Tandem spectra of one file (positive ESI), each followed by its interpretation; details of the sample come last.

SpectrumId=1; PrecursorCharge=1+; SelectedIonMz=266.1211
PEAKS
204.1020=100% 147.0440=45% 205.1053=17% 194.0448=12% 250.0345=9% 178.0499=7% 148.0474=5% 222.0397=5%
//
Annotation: Ion C14H20NO2S+, likely [M]+ of C14H20NO2S; structure open. (p = 0.85). Elutes at 1.4 min.
Possible structures for C14H20NO2S [M]+ (probability): C[S+](C)CCCNC(=O)C=Cc1ccc(O)cc1 (in silico) 0.24 | other 0.76
Fragment ions: 147.0440: C9H7O2+ | 204.1020: C12H14NO2+ (C2H6S lost)

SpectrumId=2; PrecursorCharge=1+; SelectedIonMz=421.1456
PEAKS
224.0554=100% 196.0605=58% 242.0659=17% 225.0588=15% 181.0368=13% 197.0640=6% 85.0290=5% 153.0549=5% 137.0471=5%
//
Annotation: [M+NH4]+ of C16H21NO11; probably COc1ccc2c(c1OC)OC(OC1OC(CO)C(O)C(O)C1O)C(=O)N2O or a near isomer. (p = 0.72). Elutes at 1.4 min.
Possible structures for C16H21NO11 [M+NH4]+ (probability): COc1ccc2c(c1OC)OC(OC1OC(CO)C(O)C(O)C1O)C(=O)N2O 0.72 | other 0.28
Fragment ions: 85.0290: C4H5O2+ | 153.0549: C8H9O3+ | 181.0368: C8H7NO4+• | 196.0605: C9H10NO4+ | 224.0554: C10H10NO5+ | 242.0659: C10H12NO6+

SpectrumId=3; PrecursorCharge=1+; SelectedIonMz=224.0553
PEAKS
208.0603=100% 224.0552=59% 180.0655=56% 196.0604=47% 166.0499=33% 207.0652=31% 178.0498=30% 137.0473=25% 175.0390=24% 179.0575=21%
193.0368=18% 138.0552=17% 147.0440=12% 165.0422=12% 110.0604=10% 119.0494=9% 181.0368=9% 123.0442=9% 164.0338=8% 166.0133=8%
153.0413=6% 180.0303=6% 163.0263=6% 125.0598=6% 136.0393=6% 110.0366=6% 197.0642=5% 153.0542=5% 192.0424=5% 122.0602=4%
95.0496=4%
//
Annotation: The ion is C10H10NO5+. (p = 0.98). Elutes at 1.4 min.
Fragment ions: 95.0496: C6H7O+ | 110.0604: C6H8NO+ | 119.0494: C8H7O+ | 122.0602: C7H8NO+ | 123.0442: C7H7O2+ | 125.0598: C7H9O2+ (C3HNO3 lost) | 136.0393: C7H6NO2+ (C3H4O3 lost) | 137.0473: C7H7NO2+• | 138.0552: C7H8NO2+ (C3H2O3 lost) | 147.0440: C9H7O2+ (CH3NO3 lost) | 153.0542: C8H9O3+ (C2HNO2 lost) | 164.0338: C8H6NO3+ (C2H4O2 lost) | 165.0422: C8H7NO3+• | 166.0133: C7H4NO4+ (C3H6O lost) | 166.0499: C8H8NO3+ (C2H2O2 lost) | 178.0498: C9H8NO3+ (CH2O2 lost) | 179.0575: C9H9NO3+• | 180.0303: C8H6NO4+ (C2H4O lost) | 180.0655: C9H10NO3+ (CO2 lost) | 193.0368: C9H7NO4+• | 196.0604: C9H10NO4+ (CO lost) | 224.0552: C10H10NO5+ (precursor)

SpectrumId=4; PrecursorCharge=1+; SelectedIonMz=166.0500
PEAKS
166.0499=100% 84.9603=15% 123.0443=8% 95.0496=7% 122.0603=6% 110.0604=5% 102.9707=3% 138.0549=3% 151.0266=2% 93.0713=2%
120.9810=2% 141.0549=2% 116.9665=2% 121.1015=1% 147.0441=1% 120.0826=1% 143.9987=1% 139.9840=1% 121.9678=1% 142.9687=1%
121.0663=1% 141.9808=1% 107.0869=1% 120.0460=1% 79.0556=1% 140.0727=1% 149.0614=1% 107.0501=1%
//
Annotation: The ion is C8H8NO3+. (p = 0.96). Elutes at 1.4 min.
Fragment ions: 95.0496: C6H7O+ (C2HNO2 lost) | 107.0501: C7H7O+ (CHNO2 lost) | 110.0604: C6H8NO+ (C2O2 lost) | 122.0603: C7H8NO+ (CO2 lost) | 123.0443: C7H7O2+ (HNCO lost) | 138.0549: C7H8NO2+ (CO lost) | 151.0266: C7H5NO3+• | 166.0499: C8H8NO3+ (precursor)

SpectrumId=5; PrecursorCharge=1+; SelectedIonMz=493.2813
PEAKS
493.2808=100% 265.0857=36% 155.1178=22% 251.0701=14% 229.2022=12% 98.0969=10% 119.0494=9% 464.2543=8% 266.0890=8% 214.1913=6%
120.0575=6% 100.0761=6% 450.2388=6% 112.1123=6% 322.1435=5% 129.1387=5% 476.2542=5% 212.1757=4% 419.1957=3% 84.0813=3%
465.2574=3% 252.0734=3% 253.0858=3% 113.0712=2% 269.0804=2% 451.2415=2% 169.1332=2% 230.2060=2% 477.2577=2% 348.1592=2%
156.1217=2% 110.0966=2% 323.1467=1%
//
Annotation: Tentatively O=C1C2c3cc(ccc3OC2c2ccc(O)cc2)C2CC(O)=NCCCN1CCCCNCCCN2 or a related isomer (C28H36N4O4, [M+H]+). (p = 0.52). Elutes at 1.5 min.
Possible structures for C28H36N4O4 [M+H]+ (probability): O=C1C2c3cc(ccc3OC2c2ccc(O)cc2)C2CC(O)=NCCCN1CCCCNCCCN2 0.35 | O=C1CC2NCCCNCCCCN(CCCN1)C(=O)C=Cc1ccc(O)c(c1)Oc1ccc2cc1 0.12 | O=C1CC2NCCCNCCCCN(CCCN1)C(=O)C1c3c(cccc32)OC1c1ccc(O)cc1 0.11 | O=C1CC2NCCCCNCCCN(CCCN1)C(=O)C1c3cc2ccc3OC1c1ccc(O)cc1 0.06 | other 0.36
Fragment ions: 84.0813: C5H10N+ | 98.0969: C6H12N+ | 100.0761: C5H10NO+ | 110.0966: C7H12N+ | 112.1123: C7H14N+ | 113.0712: C5H9N2O+ | 119.0494: C8H7O+ | 120.0575: C8H8O+• | 129.1387: C7H17N2+ | 155.1178: C8H15N2O+ | 169.1332: C9H17N2O+ | 212.1757: C11H22N3O+ | 214.1913: C11H24N3O+ | 229.2022: C11H25N4O+ | 251.0701: C16H11O3+ | 253.0858: C16H13O3+ | 265.0857: C17H13O3+ | 322.1435: C20H20NO3+ | 348.1592: C22H22NO3+ | 419.1957: C25H27N2O4+ (C3H10N2 lost) | 450.2388: C26H32N3O4+ (C2H5N lost) | 464.2543: C27H34N3O4+ (CH3N lost) | 476.2542: C28H34N3O4+ (NH3 lost) | 493.2808: C28H37N4O4+ (precursor)

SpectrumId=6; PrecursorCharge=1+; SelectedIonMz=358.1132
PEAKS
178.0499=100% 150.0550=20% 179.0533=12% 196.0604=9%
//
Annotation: [M+H]+ of C15H19NO9; probably HMBOA + O-Hex, COc1ccc2c(c1)OC(OC1OC(CO)C(O)C(O)C1O)C(=O)N2 or a near isomer. (p = 0.75). Elutes at 1.5 min.
Possible structures for C15H19NO9 [M+H]+ (probability): HMBOA + O-Hex, COc1ccc2c(c1)OC(OC1OC(CO)C(O)C(O)C1O)C(=O)N2 0.75 | COc1ccc2c(c1)OC(C1OC(CO)C(O)C(O)C1O)C(=O)N2O 0.03 | other 0.22
Fragment ions: 150.0550: C8H8NO2+ | 178.0499: C9H8NO3+ | 196.0604: C9H10NO4+

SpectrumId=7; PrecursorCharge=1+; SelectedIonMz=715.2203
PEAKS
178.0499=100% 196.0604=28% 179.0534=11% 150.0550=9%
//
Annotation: Best ion formula, uncertain: C30H39N2O18+. (p = 0.84). Elutes at 1.5 min.
Possible structures for C15H19NO9 [2M+H]+ (probability): HMBOA + O-Hex, COc1ccc2c(c1)OC(OC1OC(CO)C(O)C(O)C1O)C(=O)N2 0.30 | COc1ccc2c(c1)OC(C1OC(CO)C(O)C(O)C1O)C(=O)N2O 0.03 | CON1C(=O)C(OC2OC(CO)C(O)C(O)C2O)Oc2ccccc21 0.03 | other 0.64
Fragment ions: 150.0550: C8H8NO2+ | 178.0499: C9H8NO3+ | 196.0604: C9H10NO4+

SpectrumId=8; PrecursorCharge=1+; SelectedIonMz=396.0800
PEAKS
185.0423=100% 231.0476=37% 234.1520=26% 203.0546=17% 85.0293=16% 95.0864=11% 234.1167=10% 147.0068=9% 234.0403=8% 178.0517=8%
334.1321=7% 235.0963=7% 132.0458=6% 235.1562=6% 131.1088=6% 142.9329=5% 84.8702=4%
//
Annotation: Fragments with one fitting formula: 95.0864 C7H11+, 85.0293 C4H5O2+. Elutes at 1.5 min.

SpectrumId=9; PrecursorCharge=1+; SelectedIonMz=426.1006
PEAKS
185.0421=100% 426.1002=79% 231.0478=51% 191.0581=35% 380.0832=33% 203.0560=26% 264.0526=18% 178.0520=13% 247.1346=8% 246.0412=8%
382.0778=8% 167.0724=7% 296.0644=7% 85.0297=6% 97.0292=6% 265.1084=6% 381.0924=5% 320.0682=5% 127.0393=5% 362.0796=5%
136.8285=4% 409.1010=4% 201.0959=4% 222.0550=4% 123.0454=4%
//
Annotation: Ion C16H21NNaO11+, likely [M+Na]+ of C16H21NO11; structure open. Class: Organooxygen compounds. (p = 0.88). Elutes at 1.5 min.
Possible structures for C16H21NO11 [M+Na]+ (probability): COc1ccc2c(c1OC)OC(OC1OC(CO)C(O)C(O)C1O)C(=O)N2O 0.46 | COc1ccc2c(c1)OC(O)(C1(O)C(O)OC(CO)C(O)C1O)C(=O)N2OC 0.05 | COc1cc2c(cc1OC)N(O)C(=O)C(OC1OC(CO)C(O)C(O)C1O)O2 (in silico) 0.04 | COc1c(CO)ccc2c1OC(OC1OC(CO)C(O)C(O)C1O)C(=O)N2O 0.04 | other 0.41
Fragment ions: 97.0292: C5H5O2+ | 127.0393: C6H7O3+ | 185.0421: C6H10NaO5+ | 191.0581: C10H9NO3+• | 203.0560: C8H11O6+ | 222.0550: C14H8NO2+ | 231.0478: C7H12NaO7+ | 265.1084: C14H17O5+ | 426.1002: C16H21NNaO11+ (precursor)

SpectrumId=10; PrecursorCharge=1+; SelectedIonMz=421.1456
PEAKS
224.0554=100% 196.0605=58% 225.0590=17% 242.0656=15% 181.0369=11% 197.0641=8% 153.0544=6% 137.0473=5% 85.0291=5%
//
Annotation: [M+NH4]+ of C16H21NO11; probably COc1ccc2c(c1OC)OC(OC1OC(CO)C(O)C(O)C1O)C(=O)N2O or a near isomer. Class: Organooxygen compounds. (p = 0.72). Elutes at 1.5 min.
Possible structures for C16H21NO11 [M+NH4]+ (probability): COc1ccc2c(c1OC)OC(OC1OC(CO)C(O)C(O)C1O)C(=O)N2O 0.72 | other 0.28
Fragment ions: 85.0291: C4H5O2+ | 153.0544: C8H9O3+ | 181.0369: C8H7NO4+• | 196.0605: C9H10NO4+ | 224.0554: C10H10NO5+ | 242.0656: C10H12NO6+

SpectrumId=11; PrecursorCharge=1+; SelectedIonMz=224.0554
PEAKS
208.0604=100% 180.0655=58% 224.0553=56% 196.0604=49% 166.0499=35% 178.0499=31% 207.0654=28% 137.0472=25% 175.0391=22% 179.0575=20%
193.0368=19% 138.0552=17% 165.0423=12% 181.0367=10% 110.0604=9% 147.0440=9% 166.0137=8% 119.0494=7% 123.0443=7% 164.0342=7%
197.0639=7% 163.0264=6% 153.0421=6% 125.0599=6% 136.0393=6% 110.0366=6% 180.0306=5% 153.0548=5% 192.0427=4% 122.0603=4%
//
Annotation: The ion is C10H10NO5+. Possibly formed in the source. (p = 0.98). Elutes at 1.5 min.
Fragment ions: 110.0604: C6H8NO+ | 119.0494: C8H7O+ | 122.0603: C7H8NO+ | 123.0443: C7H7O2+ | 125.0599: C7H9O2+ (C3HNO3 lost) | 136.0393: C7H6NO2+ (C3H4O3 lost) | 137.0472: C7H7NO2+• | 138.0552: C7H8NO2+ (C3H2O3 lost) | 147.0440: C9H7O2+ (CH3NO3 lost) | 153.0548: C8H9O3+ (C2HNO2 lost) | 164.0342: C8H6NO3+ (C2H4O2 lost) | 165.0423: C8H7NO3+• | 166.0137: C7H4NO4+ (C3H6O lost) | 166.0499: C8H8NO3+ (C2H2O2 lost) | 178.0499: C9H8NO3+ (CH2O2 lost) | 179.0575: C9H9NO3+• | 180.0655: C9H10NO3+ (CO2 lost) | 193.0368: C9H7NO4+• | 196.0604: C9H10NO4+ (CO lost) | 224.0553: C10H10NO5+ (precursor)

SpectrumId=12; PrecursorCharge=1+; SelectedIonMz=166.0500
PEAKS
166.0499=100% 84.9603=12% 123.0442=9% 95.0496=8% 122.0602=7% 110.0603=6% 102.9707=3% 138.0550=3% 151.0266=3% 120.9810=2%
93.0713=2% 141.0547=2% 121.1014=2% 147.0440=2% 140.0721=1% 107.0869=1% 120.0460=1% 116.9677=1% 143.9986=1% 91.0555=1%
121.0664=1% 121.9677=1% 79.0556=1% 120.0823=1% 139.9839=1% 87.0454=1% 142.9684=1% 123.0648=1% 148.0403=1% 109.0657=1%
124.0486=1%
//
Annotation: The ion is C8H8NO3+. Possibly formed in the source. (p = 0.97). Elutes at 1.5 min.
Fragment ions: 95.0496: C6H7O+ (C2HNO2 lost) | 110.0603: C6H8NO+ (C2O2 lost) | 122.0602: C7H8NO+ (CO2 lost) | 123.0442: C7H7O2+ (HNCO lost) | 138.0550: C7H8NO2+ (CO lost) | 148.0403: C8H6NO2+ (H2O lost) | 151.0266: C7H5NO3+• | 166.0499: C8H8NO3+ (precursor)

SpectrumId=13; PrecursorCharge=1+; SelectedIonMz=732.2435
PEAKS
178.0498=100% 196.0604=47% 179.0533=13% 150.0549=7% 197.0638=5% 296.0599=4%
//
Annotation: Best ion formula, uncertain: C30H42N3O18+. Another ion of the same compound would help confirm this. (p = 0.61). Elutes at 1.5 min.
Fragment ions: 150.0549: C8H8NO2+ | 178.0498: C9H8NO3+ | 196.0604: C9H10NO4+

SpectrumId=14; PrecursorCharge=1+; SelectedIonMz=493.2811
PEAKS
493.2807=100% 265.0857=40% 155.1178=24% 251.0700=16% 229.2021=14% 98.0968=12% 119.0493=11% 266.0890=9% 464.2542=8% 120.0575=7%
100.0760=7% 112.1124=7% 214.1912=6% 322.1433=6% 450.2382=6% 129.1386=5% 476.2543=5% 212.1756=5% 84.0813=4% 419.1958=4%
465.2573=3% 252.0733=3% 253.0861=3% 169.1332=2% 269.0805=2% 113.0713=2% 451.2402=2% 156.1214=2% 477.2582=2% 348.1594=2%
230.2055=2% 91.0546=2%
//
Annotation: Tentatively O=C1C2c3cc(ccc3OC2c2ccc(O)cc2)C2CC(O)=NCCCN1CCCCNCCCN2 or a related isomer (C28H36N4O4, [M+H]+). Class: 2-arylbenzofuran flavonoids. (p = 0.52). Elutes at 1.6 min.
Possible structures for C28H36N4O4 [M+H]+ (probability): O=C1C2c3cc(ccc3OC2c2ccc(O)cc2)C2CC(O)=NCCCN1CCCCNCCCN2 0.35 | O=C1CC2NCCCNCCCCN(CCCN1)C(=O)C=Cc1ccc(O)c(c1)Oc1ccc2cc1 0.12 | O=C1CC2NCCCNCCCCN(CCCN1)C(=O)C1c3c(cccc32)OC1c1ccc(O)cc1 0.11 | O=C1CC2NCCCCNCCCN(CCCN1)C(=O)C1c3cc2ccc3OC1c1ccc(O)cc1 0.06 | other 0.36
Fragment ions: 84.0813: C5H10N+ | 91.0546: C7H7+ | 98.0968: C6H12N+ | 100.0760: C5H10NO+ | 112.1124: C7H14N+ | 113.0713: C5H9N2O+ | 119.0493: C8H7O+ | 120.0575: C8H8O+• | 129.1386: C7H17N2+ | 155.1178: C8H15N2O+ | 169.1332: C9H17N2O+ | 212.1756: C11H22N3O+ | 214.1912: C11H24N3O+ | 229.2021: C11H25N4O+ | 251.0700: C16H11O3+ | 253.0861: C16H13O3+ | 265.0857: C17H13O3+ | 269.0805: C16H13O4+ | 348.1594: C22H22NO3+ | 419.1958: C25H27N2O4+ (C3H10N2 lost) | 450.2382: C26H32N3O4+ (C2H5N lost) | 464.2542: C27H34N3O4+ (CH3N lost) | 476.2543: C28H34N3O4+ (NH3 lost) | 493.2807: C28H37N4O4+ (precursor)

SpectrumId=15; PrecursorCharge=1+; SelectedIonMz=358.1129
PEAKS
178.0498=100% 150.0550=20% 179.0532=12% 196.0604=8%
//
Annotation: [M+H]+ of C15H19NO9; probably HMBOA + O-Hex, COc1ccc2c(c1)OC(OC1OC(CO)C(O)C(O)C1O)C(=O)N2 or a near isomer. (p = 0.75). Elutes at 1.6 min.
Possible structures for C15H19NO9 [M+H]+ (probability): HMBOA + O-Hex, COc1ccc2c(c1)OC(OC1OC(CO)C(O)C(O)C1O)C(=O)N2 0.75 | COc1ccc2c(c1)OC(C1OC(CO)C(O)C(O)C1O)C(=O)N2O 0.03 | other 0.22
Fragment ions: 150.0550: C8H8NO2+ | 178.0498: C9H8NO3+ | 196.0604: C9H10NO4+

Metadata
Species: Zea mays
MS platform: Q-Exactive
Sample: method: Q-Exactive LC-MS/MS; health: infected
Title: 3D-Maize I
